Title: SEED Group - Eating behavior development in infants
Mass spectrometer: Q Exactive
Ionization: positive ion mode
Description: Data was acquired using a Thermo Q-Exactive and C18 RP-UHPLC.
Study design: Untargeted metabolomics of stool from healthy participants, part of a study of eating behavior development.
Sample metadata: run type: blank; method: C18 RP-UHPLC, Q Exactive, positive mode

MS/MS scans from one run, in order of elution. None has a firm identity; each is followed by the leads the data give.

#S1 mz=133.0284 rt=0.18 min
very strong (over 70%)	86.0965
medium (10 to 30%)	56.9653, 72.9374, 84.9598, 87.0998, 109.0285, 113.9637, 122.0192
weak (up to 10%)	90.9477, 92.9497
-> Unknown.

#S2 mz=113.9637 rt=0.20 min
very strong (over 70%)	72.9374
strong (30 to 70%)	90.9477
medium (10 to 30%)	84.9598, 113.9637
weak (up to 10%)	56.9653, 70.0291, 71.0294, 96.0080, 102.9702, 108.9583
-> Probably not a sample metabolite as such: iron adduct ion, FeC2H4NO+.

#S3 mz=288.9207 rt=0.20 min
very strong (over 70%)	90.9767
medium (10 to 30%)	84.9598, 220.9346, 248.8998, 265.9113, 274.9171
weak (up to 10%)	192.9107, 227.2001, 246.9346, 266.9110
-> Reads as inorganic or metal-containing ion.

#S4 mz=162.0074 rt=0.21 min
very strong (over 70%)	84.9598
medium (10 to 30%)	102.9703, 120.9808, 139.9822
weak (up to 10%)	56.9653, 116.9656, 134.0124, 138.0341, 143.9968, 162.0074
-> Reads as metal adduct ion.

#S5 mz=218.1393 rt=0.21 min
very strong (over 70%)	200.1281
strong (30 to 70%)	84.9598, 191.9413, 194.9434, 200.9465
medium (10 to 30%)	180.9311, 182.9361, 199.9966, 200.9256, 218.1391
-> Tentative composition C10H20NO4+.

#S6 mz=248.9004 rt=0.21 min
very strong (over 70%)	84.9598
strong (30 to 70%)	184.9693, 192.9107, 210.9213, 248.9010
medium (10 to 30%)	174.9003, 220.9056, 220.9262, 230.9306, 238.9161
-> Reads as inorganic or metal-containing ion.

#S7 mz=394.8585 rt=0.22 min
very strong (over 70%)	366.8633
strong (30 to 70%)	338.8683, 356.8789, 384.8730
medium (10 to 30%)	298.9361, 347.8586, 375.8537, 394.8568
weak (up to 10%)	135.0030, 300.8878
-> Reads as inorganic or metal-containing ion.

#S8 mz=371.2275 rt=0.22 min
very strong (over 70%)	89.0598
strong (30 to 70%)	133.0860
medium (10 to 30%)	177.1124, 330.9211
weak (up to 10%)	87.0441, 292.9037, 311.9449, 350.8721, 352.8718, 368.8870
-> Likely Octaethylene glycol, OCCOCCOCCOCCOCCOCCOCCOCCO (C16H34O9, [M+H]+).
Chance of each structure for C16H34O9 [M+H]+: Octaethylene glycol, OCCOCCOCCOCCOCCOCCOCCOCCO: 0.89; none of these: 0.11
Peak assignments: 87.0441 = C4H7O2+; 89.0598 = C4H9O2+ (piece *CCOCCO); 133.0860 = C6H13O3+ (piece *CCOCCOCCO); 177.1124 = C8H17O4+ (piece *CCOCCOCCOCCO)

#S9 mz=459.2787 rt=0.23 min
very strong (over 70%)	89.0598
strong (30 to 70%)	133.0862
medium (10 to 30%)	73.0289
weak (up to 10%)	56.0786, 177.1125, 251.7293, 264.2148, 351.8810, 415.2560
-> Likely decaethylene glycol, OCCOCCOCCOCCOCCOCCOCCOCCOCCOCCO (C20H42O11, [M+H]+).
Chance of each structure for C20H42O11 [M+H]+: decaethylene glycol, OCCOCCOCCOCCOCCOCCOCCOCCOCCOCCO: 0.90; none of these: 0.10
Peak assignments: 73.0289 = C3H5O2+; 89.0598 = C4H9O2+ (piece *CCOCCO); 133.0862 = C6H13O3+ (piece *CCOCCOCCO); 177.1125 = C8H17O4+ (piece *CCOCCOCCOCCO); 415.2560 = C18H39O10+ (C2H4O lost)

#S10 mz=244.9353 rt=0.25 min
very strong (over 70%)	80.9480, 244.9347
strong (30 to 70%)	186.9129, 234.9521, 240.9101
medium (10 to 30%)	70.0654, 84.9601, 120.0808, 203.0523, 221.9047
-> Reads as inorganic or metal-containing ion.

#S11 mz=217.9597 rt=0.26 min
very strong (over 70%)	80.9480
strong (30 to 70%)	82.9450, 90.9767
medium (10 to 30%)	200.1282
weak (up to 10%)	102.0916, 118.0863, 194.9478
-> Reads as inorganic or metal-containing ion.

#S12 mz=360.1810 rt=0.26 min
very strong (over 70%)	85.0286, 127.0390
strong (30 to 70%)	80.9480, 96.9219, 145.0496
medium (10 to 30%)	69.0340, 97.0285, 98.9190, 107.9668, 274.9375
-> Low-mass fragments fit 127.0390 C6H7O3+, 97.0285 C5H5O2+, 85.0286 C4H5O2+, 69.0340 C4H5O+. Ranked ion formulas (unconfirmed): C20H26NO5+ (score 0.13, explains 54%).

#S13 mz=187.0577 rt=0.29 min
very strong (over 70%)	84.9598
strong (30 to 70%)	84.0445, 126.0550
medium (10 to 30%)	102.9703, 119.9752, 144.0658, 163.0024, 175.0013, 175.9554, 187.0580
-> Tentative composition C6H12NaO5+. A better scan would help confirm this. Some main peaks are unassigned, so the spectrum may be mixed.

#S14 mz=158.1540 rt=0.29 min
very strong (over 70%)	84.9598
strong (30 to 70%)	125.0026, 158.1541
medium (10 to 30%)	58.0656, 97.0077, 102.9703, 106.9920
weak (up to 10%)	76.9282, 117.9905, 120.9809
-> Tentative composition C9H20NO+. Some main peaks are unassigned, so the spectrum may be mixed.

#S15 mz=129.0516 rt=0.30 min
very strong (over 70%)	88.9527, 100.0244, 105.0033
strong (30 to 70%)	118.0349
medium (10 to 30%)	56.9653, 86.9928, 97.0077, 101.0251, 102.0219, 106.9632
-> No confident match or formula.

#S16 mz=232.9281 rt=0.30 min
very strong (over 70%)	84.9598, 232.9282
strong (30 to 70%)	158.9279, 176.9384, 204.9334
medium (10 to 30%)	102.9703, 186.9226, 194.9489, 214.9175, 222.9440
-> Reads as inorganic or metal-containing ion.

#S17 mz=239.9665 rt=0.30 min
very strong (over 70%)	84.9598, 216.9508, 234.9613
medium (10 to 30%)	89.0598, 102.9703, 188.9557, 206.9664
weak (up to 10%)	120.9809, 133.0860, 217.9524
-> Probably not a sample metabolite as such: calcium adduct ion, CaC3H6NO9+.

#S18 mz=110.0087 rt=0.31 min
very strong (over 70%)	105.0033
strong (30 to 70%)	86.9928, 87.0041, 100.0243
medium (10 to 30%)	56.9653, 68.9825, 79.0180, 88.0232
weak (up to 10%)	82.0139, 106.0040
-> Probably not a sample metabolite as such: magnesium adduct ion, MgC3H4NO2+.

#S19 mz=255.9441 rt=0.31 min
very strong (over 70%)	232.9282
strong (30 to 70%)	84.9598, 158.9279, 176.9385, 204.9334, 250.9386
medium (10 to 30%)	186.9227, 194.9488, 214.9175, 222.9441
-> Reads as inorganic or metal-containing ion.

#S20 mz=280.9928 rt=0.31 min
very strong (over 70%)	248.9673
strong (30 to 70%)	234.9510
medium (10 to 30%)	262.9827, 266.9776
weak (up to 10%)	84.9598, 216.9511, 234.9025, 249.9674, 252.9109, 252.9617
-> Reads as inorganic or metal-containing ion.

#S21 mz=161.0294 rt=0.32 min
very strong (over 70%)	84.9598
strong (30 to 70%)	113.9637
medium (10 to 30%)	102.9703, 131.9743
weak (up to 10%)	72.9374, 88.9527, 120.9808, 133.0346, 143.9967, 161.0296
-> Reads as inorganic or metal-containing ion.

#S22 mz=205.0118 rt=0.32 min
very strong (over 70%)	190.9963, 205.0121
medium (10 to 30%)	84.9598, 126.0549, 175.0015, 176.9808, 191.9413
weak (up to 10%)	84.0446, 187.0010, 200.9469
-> Mass differences fit C2H4 to 176.9808, CH2O to 175.0015. Ranked ion formulas (unconfirmed): C5H6ClN4O3+ (score 0.35, explains 41%).

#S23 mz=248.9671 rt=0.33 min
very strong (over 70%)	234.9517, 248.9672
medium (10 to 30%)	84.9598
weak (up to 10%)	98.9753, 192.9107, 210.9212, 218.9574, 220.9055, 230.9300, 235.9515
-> Reads as inorganic or metal-containing ion.

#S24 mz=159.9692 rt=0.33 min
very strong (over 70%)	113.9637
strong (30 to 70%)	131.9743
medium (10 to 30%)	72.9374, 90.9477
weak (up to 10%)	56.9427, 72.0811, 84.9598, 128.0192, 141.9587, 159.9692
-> Reads as inorganic or metal-containing ion.

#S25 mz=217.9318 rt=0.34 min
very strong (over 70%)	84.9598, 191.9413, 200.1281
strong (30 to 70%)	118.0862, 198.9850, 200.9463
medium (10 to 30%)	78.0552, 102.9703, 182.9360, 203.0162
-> Reads as inorganic or metal-containing ion.

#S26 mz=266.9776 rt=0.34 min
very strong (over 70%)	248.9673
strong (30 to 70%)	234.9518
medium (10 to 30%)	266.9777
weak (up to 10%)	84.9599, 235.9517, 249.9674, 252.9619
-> Reads as inorganic or metal-containing ion.

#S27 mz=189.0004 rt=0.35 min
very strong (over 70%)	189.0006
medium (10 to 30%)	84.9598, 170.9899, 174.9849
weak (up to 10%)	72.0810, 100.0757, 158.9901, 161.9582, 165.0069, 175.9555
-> Probably not a sample metabolite as such: calcium adduct ion, CaC4H9N2O2S+.

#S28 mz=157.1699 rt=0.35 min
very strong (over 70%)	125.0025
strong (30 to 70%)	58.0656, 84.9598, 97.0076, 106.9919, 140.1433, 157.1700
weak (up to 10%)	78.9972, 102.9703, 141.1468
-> Composition C9H21N2+; not identified further. Some main peaks are unassigned, so the spectrum may be mixed.

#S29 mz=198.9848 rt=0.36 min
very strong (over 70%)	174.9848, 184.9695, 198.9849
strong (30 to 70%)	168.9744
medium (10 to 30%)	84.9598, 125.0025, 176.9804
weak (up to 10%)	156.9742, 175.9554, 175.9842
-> Reads as inorganic or metal-containing ion.

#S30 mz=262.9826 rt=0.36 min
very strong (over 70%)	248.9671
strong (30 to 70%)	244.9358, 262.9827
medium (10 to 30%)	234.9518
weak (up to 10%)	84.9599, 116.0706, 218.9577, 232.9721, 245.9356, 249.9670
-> Reads as inorganic or metal-containing ion.

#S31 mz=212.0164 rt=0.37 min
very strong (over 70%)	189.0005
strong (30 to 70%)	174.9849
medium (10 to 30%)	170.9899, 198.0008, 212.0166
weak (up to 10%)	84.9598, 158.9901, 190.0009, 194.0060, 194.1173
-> Probably not a sample metabolite as such: calcium adduct ion, CaC6H10N3OS+.

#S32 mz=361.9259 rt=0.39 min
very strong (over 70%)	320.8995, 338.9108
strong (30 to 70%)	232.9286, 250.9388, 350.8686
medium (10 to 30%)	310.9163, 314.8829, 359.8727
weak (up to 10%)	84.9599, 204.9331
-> Reads as inorganic or metal-containing ion.

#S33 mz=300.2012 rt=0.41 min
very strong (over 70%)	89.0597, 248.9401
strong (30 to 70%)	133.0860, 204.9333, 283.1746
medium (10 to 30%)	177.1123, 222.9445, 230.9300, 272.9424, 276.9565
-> Likely Hexaethylene glycol, OCCOCCOCCOCCOCCOCCO (C12H26O7, [M+NH4]+). Some main peaks are unassigned, so the spectrum may be mixed.

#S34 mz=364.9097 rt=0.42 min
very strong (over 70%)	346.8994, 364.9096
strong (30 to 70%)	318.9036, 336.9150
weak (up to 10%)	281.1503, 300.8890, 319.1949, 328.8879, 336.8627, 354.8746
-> Reads as inorganic or metal-containing ion.
